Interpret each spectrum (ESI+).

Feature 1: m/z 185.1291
126.091: 999 = C7H12NO+ (loss of C2H5NO), 83.086: 423 = C6H11+, 109.065: 283 = C7H9O+ (loss of C2H8N2O), 125.107: 234 = C7H13N2+ (loss of C2H4O2), 185.129: 205 = C9H17N2O2+ (precursor), 143.118: 127 = C7H15N2O+ (loss of C2H2O), 81.070: 84 = C6H9+, 170.058: 63, 110.068: 61, 98.060: 58 = C5H8NO+ (loss of C4H9NO), 111.081: 58 = C7H11O+ (loss of C2H6N2O), 100.076: 56 = C5H10NO+ (loss of C4H7NO), 55.055: 42 = C4H7+, 69.070: 42 = C5H9+, 153.055: 40, 125.060: 33, 121.101: 33, 127.095: 31, 93.070: 31
Result: C9H17N2O2+; most likely C9H16N2O2 as [M+H]+. No structure assigned. (p = 0.81). Observed at 0.1 min.
Chance of each structure for C9H16N2O2 [M+H]+: N-[3-(2-oxopyrrolidin-1-yl)propyl]acetamide, CC(=O)NCCCN1CCCC1=O, p=0.35; none of these, p=0.65

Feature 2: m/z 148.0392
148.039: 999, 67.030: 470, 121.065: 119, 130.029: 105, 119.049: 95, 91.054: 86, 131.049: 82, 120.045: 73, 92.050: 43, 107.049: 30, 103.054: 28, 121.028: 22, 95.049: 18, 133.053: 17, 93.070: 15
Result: Composition C8H6NO2+; not identified further. Observed at 0.1 min.

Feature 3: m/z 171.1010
55.055: 999 = C4H7+, 97.101: 863 = C7H13+ (loss of C2H2O3), 83.086: 706 = C6H11+ (loss of C3H4O3), 89.071: 476, 69.070: 390 = C5H9+, 72.045: 373, 111.044: 355 = C6H7O2+ (loss of C3H8O), 107.086: 339 = C8H11+ (loss of CH2O2 + H2O), 125.096: 328 = C8H13O+ (loss of CH2O2), 79.055: 326 = C6H7+ (loss of C3H8O3), 95.013: 258, 97.065: 240 = C6H9O+ (loss of C3H6O2), 81.070: 236 = C6H9+ (loss of C3H6O3), 139.039: 202, 125.060: 173 = C7H9O2+ (loss of C2H6O), 67.055: 171 = C5H7+, 126.091: 163, 83.049: 163 = C5H7O+ (loss of C4H8O2), 55.018: 151 = C3H3O+, 107.049: 140 = C7H7O+ (loss of C2H8O2), 69.034: 113 = C4H5O+, 93.070: 113 = C7H9+ (loss of C2H6O3), 73.029: 103 = C3H5O2+ (loss of C6H10O), 155.034: 96, 135.044: 89, 72.081: 88, 111.081: 84 = C7H11O+ (loss of C2H4O2), 124.039: 79
Result: Composition C9H15O3+; not identified further. (p = 1.00). Observed at 0.1 min.
Chance of each structure: Azelaic acid, O=C(O)CCCCCCCC(=O)O as [M+H-H2O]+, p=0.23; 3-pentan-3-yloxolane-2,5-dione, CCC(CC)C1CC(=O)OC1=O as [M+H]+, p=0.04; none of these, p=0.73

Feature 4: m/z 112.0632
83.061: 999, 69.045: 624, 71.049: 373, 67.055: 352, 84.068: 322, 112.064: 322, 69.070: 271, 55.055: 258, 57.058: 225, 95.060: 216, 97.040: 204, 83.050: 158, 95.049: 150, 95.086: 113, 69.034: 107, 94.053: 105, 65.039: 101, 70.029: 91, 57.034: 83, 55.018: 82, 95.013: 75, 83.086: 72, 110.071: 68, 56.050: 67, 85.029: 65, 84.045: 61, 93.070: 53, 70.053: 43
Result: Neutral losses: H2O to 94.053, CO to 84.068. Small ions: 97.040 C4H5N2O+, 95.060 C5H7N2+, 84.045 C4H6NO+, 83.061 C4H7N2+, 83.050 C5H7O+, 71.049 C4H7O+, 70.029 C3H4NO+, 69.045 C3H5N2+, 69.034 C4H5O+, 67.055 C5H7+, 65.039 C5H5+, 57.034 C3H5O+, 56.050 C3H6N+, 55.055 C4H7+, 55.018 C3H3O+. Formula: undetermined. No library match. Observed at 0.1 min.

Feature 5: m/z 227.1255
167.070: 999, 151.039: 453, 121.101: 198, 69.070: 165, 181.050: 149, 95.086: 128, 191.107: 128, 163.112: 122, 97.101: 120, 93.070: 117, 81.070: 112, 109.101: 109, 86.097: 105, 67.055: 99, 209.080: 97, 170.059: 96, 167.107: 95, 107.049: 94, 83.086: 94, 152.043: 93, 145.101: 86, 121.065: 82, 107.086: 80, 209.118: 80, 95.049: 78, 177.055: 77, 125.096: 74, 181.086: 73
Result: Small ions: 97.101 C7H13+, 86.097 C5H12N+, 83.086 C6H11+, 69.070 C5H9+. Formula: undetermined. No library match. Observed at 0.1 min.

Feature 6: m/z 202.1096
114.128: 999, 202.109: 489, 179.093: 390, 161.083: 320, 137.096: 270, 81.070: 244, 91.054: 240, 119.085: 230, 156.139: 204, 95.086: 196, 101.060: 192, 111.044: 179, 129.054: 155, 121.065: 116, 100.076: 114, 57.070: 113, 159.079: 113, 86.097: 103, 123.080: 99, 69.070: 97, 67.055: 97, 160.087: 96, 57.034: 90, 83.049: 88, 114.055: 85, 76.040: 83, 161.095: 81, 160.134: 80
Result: Ion formula probably C10H12N5+. This scan alone may not settle the call. Some main peaks are unassigned, so the spectrum may be mixed. Observed at 0.2 min.

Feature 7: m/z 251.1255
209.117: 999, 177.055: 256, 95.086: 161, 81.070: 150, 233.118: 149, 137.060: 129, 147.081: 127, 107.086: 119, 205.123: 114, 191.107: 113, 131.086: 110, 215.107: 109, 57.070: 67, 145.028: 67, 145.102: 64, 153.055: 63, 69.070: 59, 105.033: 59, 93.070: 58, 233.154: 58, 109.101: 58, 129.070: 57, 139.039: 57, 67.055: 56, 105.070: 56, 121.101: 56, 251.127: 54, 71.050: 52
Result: Reads as magnesium adduct ion (MgC14H17N3+). (p = 0.52). Observed at 0.2 min.

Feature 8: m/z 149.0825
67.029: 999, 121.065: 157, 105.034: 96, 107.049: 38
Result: Small ions: 121.065 C8H9O+, 67.029 C3H3N2+. Formula candidates: C7H9N4+ (score 0.20, explains 38%). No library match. Observed at 0.2 min.

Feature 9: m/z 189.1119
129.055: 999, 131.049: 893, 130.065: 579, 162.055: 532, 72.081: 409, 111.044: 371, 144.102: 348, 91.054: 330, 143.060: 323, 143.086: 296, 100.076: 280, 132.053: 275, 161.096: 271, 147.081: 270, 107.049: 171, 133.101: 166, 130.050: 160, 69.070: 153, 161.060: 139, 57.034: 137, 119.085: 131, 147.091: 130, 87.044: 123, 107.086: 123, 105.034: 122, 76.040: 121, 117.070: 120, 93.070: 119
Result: C9H17O4+; most likely C9H16O4 as [M+H]+. No structure assigned. Some main peaks are unassigned, so the spectrum may be mixed. Observed at 0.2 min.

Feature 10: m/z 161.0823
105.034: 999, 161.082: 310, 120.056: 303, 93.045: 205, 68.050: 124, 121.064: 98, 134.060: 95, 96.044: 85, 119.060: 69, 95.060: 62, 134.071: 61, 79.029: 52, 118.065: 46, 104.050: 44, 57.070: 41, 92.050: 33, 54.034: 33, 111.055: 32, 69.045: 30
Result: Ion formula probably C8H9N4+. Observed at 0.2 min.

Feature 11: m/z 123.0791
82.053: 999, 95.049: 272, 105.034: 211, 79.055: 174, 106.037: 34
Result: Small ions: 95.049 C6H7O+, 79.055 C6H7+. Formula: undetermined. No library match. Observed at 0.2 min.

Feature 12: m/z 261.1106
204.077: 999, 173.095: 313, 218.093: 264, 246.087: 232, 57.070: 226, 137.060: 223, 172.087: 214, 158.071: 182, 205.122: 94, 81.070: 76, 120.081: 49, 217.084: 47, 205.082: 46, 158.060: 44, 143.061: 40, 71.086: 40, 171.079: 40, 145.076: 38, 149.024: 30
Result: Ion formula probably C13H18NaO4+. Another ion of the same compound would help confirm this. Observed at 0.3 min.

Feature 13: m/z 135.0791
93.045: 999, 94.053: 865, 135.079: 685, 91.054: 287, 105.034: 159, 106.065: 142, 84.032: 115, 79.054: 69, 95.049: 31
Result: Small ions: 106.065 C7H8N+, 93.045 C5H5N2+, 91.054 C7H7+, 79.054 C6H7+. Possible markers: 91.054 (benzyl or tropylium). Formula: undetermined. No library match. Observed at 0.3 min.

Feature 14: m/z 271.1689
253.159: 999 = C18H21O+ (loss of H2O), 133.065: 801 = C9H9O+, 157.065: 721 = C11H9O+, 159.081: 507 = C11H11O+, 271.169: 505 = C18H23O2+ (precursor), 197.096: 316 = C14H13O+ (loss of C4H10O), 81.070: 308 = C6H9+, 130.050: 212, 95.086: 183 = C7H11+, 213.128: 167 = C15H17O+ (loss of C3H6O), 253.197: 165, 107.085: 146 = C8H11+, 97.101: 129 = C7H13+, 57.070: 127 = C4H9+, 71.049: 125 = C4H7O+, 201.127: 123 = C14H17O+ (loss of C4H6O), 83.086: 122 = C6H11+, 125.096: 117 = C8H13O+, 105.070: 117 = C8H9+, 109.101: 116 = C8H13+, 159.117: 113 = C12H15+, 133.101: 113 = C10H13+, 121.102: 105 = C9H13+, 145.065: 99 = C10H9O+, 119.086: 99 = C9H11+, 135.117: 96 = C10H15+, 69.070: 93 = C5H9+, 183.081: 92 = C13H11O+ (loss of C5H12O)
Result: Ion formula probably C18H23O2+. (p = 0.79). Observed at 0.3 min.

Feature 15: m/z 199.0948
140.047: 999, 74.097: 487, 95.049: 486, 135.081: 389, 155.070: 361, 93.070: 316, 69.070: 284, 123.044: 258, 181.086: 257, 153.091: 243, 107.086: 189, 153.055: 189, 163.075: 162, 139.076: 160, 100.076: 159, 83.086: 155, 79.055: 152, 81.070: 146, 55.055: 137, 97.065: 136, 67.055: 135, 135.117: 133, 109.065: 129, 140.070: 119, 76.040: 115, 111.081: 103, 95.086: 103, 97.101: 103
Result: Neutral losses: H2O to 181.086. Small ions: 155.070 C8H11O3+, 153.055 C8H9O3+, 135.081 C9H11O+, 123.044 C7H7O2+, 111.081 C7H11O+, 109.065 C7H9O+, 107.086 C8H11+, 97.101 C7H13+, 97.065 C6H9O+, 95.086 C7H11+, 95.049 C6H7O+, 93.070 C7H9+, 83.086 C6H11+, 81.070 C6H9+, 79.055 C6H7+, 76.040 C2H6NO2+, 69.070 C5H9+, 55.055 C4H7+. Formula: undetermined. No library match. Observed at 0.3 min.

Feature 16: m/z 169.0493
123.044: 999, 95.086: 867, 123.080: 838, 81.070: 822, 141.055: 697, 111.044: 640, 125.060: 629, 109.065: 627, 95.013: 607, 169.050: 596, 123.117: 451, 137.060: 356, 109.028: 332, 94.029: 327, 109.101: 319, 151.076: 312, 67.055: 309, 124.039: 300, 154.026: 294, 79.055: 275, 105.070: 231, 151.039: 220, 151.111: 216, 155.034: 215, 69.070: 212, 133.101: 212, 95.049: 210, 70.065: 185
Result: Neutral losses: CO to 141.055, CO2 to 125.060, CH2O2 to 123.044, C2H4O2 to 109.028. Small ions: 155.034 C7H7O4+, 125.060 C7H9O2+, 124.039 C6H6NO2+, 123.044 C7H7O2+, 111.044 C6H7O2+, 109.065 C7H9O+, 109.028 C6H5O2+, 95.013 C5H3O2+, 94.029 C5H4NO+, 81.070 C6H9+, 79.055 C6H7+, 69.070 C5H9+, 67.055 C5H7+. Formula: undetermined. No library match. Observed at 0.3 min.

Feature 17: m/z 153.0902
110.071: 999, 107.049: 932 = C7H7O+ (loss of C2H6O), 111.044: 235 = C6H7O2+ (loss of C3H6), 125.060: 201 = C7H9O2+ (loss of C2H4), 93.070: 107 = C7H9+ (loss of C2H4O2), 126.042: 104, 111.080: 95 = C7H11O+ (loss of C2H2O), 107.086: 87 = C8H11+ (loss of CH2O2), 153.091: 85 = C9H13O2+ (precursor), 79.054: 80 = C6H7+ (loss of C3H6O2), 81.070: 53 = C6H9+ (loss of C3H4O2), 94.053: 51, 108.052: 51, 135.080: 49 = C9H11O+ (loss of H2O), 97.065: 45 = C6H9O+ (loss of C3H4O), 65.039: 44 = C5H5+ (loss of C4H8O2), 109.065: 40, 95.049: 38, 83.060: 38, 125.096: 36, 60.045: 35
Result: Composition C9H13O2+; not identified further. (p = 0.92). Observed at 0.4 min.

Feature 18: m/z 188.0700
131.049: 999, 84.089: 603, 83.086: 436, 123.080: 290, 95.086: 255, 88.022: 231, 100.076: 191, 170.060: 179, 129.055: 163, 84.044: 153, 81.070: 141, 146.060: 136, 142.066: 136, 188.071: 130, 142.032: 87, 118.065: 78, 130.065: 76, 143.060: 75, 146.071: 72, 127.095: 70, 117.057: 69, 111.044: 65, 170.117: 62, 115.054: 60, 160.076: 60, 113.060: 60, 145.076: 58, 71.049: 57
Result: Composition C11H10NO2+; not identified further. Observed at 0.4 min.

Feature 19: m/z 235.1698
235.169: 999 = C15H23O2+ (precursor), 161.060: 254, 100.039: 237, 179.107: 235 = C11H15O2+ (loss of C4H8), 91.054: 203 = C7H7+, 191.082: 177, 57.070: 168 = C4H9+, 175.112: 163 = C12H15O+ (loss of C3H8O), 217.123: 151, 95.086: 146 = C7H11+, 130.050: 143, 133.101: 135 = C10H13+, 105.070: 135 = C8H9+, 109.101: 126 = C8H13+, 93.070: 124 = C7H9+, 81.070: 118 = C6H9+, 131.053: 112, 105.034: 76 = C7H5O+, 119.086: 72 = C9H11+, 161.096: 64 = C11H13O+ (loss of C4H10O), 177.057: 64, 133.065: 62 = C9H9O+, 135.117: 61 = C10H15+, 189.128: 57 = C13H17O+ (loss of C2H6O), 72.081: 54, 151.075: 54 = C9H11O2+ (loss of C6H12), 233.094: 54, 175.075: 54
Result: C15H23O2+; most likely C15H22O2 as [M+H]+. No structure assigned. (p = 0.85). Observed at 0.4 min.

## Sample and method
Organism or sample type: Homo sapiens
Acquired on: Q Exactive
Sample metadata: clinical group: healthy; extract: methanol; material: urine; method: C18 positive ESI, Q Exactive
Dataset: Amerindians UrbanizationGradient
